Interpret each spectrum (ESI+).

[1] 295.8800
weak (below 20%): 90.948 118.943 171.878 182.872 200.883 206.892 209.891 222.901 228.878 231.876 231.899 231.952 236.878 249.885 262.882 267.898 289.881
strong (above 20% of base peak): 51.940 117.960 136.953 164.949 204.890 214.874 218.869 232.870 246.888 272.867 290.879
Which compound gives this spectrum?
Likely inorganic or metal-containing ion. (p = 0.80). RT 11.8 min.

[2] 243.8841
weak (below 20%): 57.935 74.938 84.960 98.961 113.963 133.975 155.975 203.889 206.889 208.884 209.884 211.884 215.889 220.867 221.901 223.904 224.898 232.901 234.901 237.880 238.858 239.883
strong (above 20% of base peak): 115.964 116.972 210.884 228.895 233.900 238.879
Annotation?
Likely inorganic or metal-containing ion. (p = 0.80). RT 11.8 min.

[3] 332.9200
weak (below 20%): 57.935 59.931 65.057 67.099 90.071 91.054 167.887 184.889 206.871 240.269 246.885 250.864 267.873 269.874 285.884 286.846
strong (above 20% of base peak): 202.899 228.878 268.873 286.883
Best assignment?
Likely inorganic or metal-containing ion. (p = 0.80). RT 11.8 min.

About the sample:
Sample origin: Mus musculus
Mass spectrometer: Q Exactive
Extract: methanol-water (1:1)
Material: ileum
Method: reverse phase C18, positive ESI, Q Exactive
Project: ABX 3D Mouse Plates 1-16
